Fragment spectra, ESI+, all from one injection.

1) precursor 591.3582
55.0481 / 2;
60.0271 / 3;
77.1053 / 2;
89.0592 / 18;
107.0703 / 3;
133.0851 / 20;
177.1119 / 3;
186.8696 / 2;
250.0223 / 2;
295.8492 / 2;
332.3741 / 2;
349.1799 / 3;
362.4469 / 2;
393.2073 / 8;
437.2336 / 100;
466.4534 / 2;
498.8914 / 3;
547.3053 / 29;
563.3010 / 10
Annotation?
Ion formula probably C26H55O14+. Observed at 341 s.

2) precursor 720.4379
87.0433 / 5 C4H7O2+;
89.0591 / 33 C4H9O2+;
113.0587 / 4;
131.0702 / 3;
133.0853 / 31;
157.0858 / 4 C8H13O3+;
175.0959 / 3;
177.1115 / 7 C8H17O4+;
183.1008 / 6 C10H15O3+;
184.0719 / 5;
201.1112 / 100 C10H17O4+;
215.1282 / 2;
227.1265 / 8 C12H19O4+;
243.1218 / 3;
245.1374 / 30 C12H21O5+;
271.1550 / 3;
289.1635 / 25 C14H25O6+;
315.1786 / 2;
333.1899 / 4;
437.2325 / 3
Annotation?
Ion C32H66NO16+, likely [M+NH4]+ of C32H62O16; structure open. Observed at 349 s.
Possible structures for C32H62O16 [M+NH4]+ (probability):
- O=C(CCCCCCC(=O)OCCOCCOCCOCCOCCOCCO)OCCOCCOCCOCCOCCOCCO (in silico) 0.08
- O=C(O)CCCCCCC(=O)OCCOCCOCCOCCOCCOCCOCCOCCOCCOCCOCCOCCO (in silico) 0.08
- none of these 0.84

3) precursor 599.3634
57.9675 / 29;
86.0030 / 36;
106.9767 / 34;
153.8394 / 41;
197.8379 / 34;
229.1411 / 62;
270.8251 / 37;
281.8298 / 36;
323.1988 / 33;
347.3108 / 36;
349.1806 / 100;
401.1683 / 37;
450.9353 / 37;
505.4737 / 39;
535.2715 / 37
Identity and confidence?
Composition C28H55O13+; not identified further. A better scan would help confirm this. Observed at 391 s.

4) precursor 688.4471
55.9079 / 6;
58.0144 / 6;
59.0616 / 6;
60.0707 / 7;
66.9456 / 6;
87.8740 / 6;
89.0592 / 18 C4H9O2+;
91.1203 / 6;
101.9770 / 7;
141.1090 / 6;
152.0233 / 7;
229.1419 / 100 C12H21O4+;
273.1690 / 29 C14H25O5+;
275.8276 / 7;
317.1941 / 13 C16H29O6+;
353.2703 / 8;
367.0218 / 6;
422.0356 / 7;
436.2397 / 7;
437.2337 / 13;
447.4488 / 7;
569.7664 / 8;
594.9641 / 6;
618.3743 / 7;
631.9634 / 11;
671.8729 / 8
Best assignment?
Ion C32H66NO14+, likely [M+NH4]+ of C32H62O14; structure open. A better scan would help confirm this. Observed at 395 s.

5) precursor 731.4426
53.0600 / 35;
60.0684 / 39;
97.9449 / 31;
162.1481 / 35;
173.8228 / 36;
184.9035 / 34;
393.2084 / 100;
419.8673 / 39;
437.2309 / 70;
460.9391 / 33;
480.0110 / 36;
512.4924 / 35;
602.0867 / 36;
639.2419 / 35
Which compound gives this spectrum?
Composition C34H67O16+; not identified further. Another ion of the same compound would help confirm this. Observed at 401 s.

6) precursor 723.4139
89.0592 / 1 C4H9O2+;
133.0858 / 1;
393.2085 / 1 C16H34NaO9+;
723.4117 / 100 precursor
Which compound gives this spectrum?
Ion formula probably C33H64NaO15+. Another ion of the same compound would help confirm this. Observed at 405 s.

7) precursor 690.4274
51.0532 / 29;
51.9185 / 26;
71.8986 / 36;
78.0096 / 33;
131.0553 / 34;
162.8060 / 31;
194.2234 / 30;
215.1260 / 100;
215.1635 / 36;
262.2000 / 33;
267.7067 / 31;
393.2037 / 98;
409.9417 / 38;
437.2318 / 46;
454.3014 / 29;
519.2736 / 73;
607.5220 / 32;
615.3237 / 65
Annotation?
Composition C31H64NO15+; not identified further. A better scan would help confirm this. Observed at 407 s.

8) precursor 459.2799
87.0435 / 8 C4H7O2+;
89.0592 / 100 C4H9O2+;
107.0697 / 7 C4H11O3+;
130.0858 / 4;
131.0698 / 4;
133.0854 / 84;
177.1115 / 14 C8H17O4+
Identity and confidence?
[M+H]+ of C20H42O11; probably decaethylene glycol, OCCOCCOCCOCCOCCOCCOCCOCCOCCOCCO or a near isomer. Class: Organooxygen compounds. Observed at 408 s.
Possible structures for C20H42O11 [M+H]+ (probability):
- decaethylene glycol, OCCOCCOCCOCCOCCOCCOCCOCCOCCOCCO 0.46
- none of these 0.54

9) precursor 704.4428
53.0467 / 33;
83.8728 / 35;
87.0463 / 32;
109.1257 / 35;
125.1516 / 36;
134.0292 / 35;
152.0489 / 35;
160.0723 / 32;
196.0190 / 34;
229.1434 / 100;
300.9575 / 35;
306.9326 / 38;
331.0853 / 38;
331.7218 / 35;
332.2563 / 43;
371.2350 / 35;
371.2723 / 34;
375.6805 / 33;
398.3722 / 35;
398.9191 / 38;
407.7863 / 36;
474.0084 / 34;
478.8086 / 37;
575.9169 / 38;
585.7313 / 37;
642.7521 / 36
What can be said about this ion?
Composition C32H66NO15+; not identified further. A better scan would help confirm this. Observed at 438 s.

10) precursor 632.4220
87.0441 / 2;
89.0592 / 9 C4H9O2+;
101.0597 / 2;
109.1012 / 2;
133.0855 / 12;
137.0964 / 2;
143.1063 / 5 C8H15O2+;
157.1217 / 11 C9H17O2+;
171.1383 / 2;
177.1128 / 2;
184.0738 / 2;
199.1323 / 100 C11H19O3+;
213.1475 / 10 C12H21O3+;
215.1278 / 2;
225.1496 / 2;
243.1589 / 2;
333.1459 / 2
Annotation?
Ion C29H62NO13+, likely [M+NH4]+ of C29H58O13; structure open. Observed at 447 s.

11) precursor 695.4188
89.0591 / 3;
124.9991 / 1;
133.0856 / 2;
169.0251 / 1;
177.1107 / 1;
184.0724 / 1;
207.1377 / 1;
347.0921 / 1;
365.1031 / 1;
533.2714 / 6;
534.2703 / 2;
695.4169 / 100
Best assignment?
By mass alone: 89.0591 C4H9O2+. Commonly read as 89.0591 (polyethylene glycol unit), though other structures fit. Observed at 481 s.

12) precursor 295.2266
81.0695 / 3 C6H9+;
85.1007 / 7 C6H13+;
93.0693 / 3 C7H9+;
95.0486 / 2;
95.0851 / 3 C7H11+;
97.1006 / 2;
107.0851 / 3 C8H11+ loss of C10H20O3;
109.1007 / 4 C8H13+ loss of C10H18O3;
113.0956 / 9 C7H13O+ loss of C11H18O2;
121.1007 / 4 C9H13+ loss of C9H18O3;
125.0957 / 3 C8H13O+ loss of C10H18O2;
133.1007 / 2;
135.1164 / 3 C10H15+ loss of C8H16O3;
147.1164 / 3 C11H15+ loss of C7H16O3;
149.0957 / 3 C10H13O+ loss of C8H18O2;
149.1319 / 2;
151.1113 / 7 C10H15O+ loss of C8H16O2;
161.1320 / 2;
163.1114 / 2;
165.1269 / 17 C11H17O+ loss of C7H14O2;
179.1427 / 2;
207.1374 / 3 C13H19O2+ loss of C5H12O;
207.1736 / 2;
249.2206 / 3 C17H29O+ loss of CH2O2;
259.2051 / 4 C18H27O+ loss of 2 H2O;
277.2155 / 64 C18H29O2+ loss of H2O;
278.2189 / 5;
295.2260 / 100 precursor
Which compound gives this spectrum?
Tentatively the lipid FA 18:3;O (C18H30O3, [M+H]+). Observed at 514 s.

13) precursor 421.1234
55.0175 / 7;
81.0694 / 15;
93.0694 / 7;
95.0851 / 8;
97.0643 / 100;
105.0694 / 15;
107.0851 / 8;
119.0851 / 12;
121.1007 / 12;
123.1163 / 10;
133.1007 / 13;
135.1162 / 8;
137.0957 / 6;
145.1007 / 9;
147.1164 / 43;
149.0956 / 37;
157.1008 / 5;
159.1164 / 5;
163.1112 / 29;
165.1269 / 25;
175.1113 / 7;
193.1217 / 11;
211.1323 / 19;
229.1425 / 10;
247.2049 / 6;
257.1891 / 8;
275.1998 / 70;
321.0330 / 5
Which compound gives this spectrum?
By mass alone: 165.1269 C11H17O+, 163.1112 C11H15O+, 159.1164 C12H15+, 157.1008 C12H13+, 149.0956 C10H13O+, 147.1164 C11H15+, 145.1007 C11H13+, 137.0957 C9H13O+, 135.1162 C10H15+, 123.1163 C9H15+, 121.1007 C9H13+, 119.0851 C9H11+, 107.0851 C8H11+, 105.0694 C8H9+, 97.0643 C6H9O+, 95.0851 C7H11+, 93.0694 C7H9+, 81.0694 C6H9+, 55.0175 C3H3O+. Observed at 525 s.

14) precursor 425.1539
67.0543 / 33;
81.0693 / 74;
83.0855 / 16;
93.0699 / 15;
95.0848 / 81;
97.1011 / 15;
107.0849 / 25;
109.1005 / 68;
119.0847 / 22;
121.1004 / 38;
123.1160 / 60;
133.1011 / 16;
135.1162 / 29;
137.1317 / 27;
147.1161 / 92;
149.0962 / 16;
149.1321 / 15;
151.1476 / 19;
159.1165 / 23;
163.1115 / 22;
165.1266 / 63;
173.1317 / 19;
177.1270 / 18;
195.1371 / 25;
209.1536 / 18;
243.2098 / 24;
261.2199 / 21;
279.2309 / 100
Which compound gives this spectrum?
By mass alone: 173.1317 C13H17+, 165.1266 C11H17O+, 163.1115 C11H15O+, 159.1165 C12H15+, 151.1476 C11H19+, 149.1321 C11H17+, 147.1161 C11H15+, 137.1317 C10H17+, 135.1162 C10H15+, 123.1160 C9H15+, 121.1004 C9H13+, 119.0847 C9H11+, 109.1005 C8H13+, 107.0849 C8H11+, 97.1011 C7H13+, 95.0848 C7H11+, 93.0699 C7H9+, 83.0855 C6H11+, 81.0693 C6H9+, 67.0543 C5H7+. Observed at 544 s.

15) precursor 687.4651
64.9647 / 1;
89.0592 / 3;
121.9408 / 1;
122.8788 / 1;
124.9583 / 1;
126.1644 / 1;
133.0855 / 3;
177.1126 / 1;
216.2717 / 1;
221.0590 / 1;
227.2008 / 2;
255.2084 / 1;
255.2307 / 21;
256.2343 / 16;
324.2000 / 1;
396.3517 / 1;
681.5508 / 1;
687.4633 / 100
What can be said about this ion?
By mass alone: 89.0592 C4H9O2+. Observed at 617 s.

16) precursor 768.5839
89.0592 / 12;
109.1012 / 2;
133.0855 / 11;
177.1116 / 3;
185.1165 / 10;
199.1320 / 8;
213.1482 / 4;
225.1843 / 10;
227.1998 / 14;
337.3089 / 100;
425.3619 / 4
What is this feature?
By mass alone: 89.0592 C4H9O2+. Observed at 673 s.

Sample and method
Source given for the study: environmental samples
Instrument: LTQ Orbitrap Elite
Preparation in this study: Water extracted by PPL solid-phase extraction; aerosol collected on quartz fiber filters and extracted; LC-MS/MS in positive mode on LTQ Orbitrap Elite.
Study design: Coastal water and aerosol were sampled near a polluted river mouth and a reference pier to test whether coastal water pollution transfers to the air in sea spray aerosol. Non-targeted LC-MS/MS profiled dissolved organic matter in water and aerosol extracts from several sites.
Setting: pier ocean water
Extract: PPL solid-phase extraction
Material: seawater or river water
Latitude and longitude as deposited: 32.58 N, 117.14 W
Method: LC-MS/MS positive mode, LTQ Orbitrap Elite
Site: Imperial Beach
Dataset: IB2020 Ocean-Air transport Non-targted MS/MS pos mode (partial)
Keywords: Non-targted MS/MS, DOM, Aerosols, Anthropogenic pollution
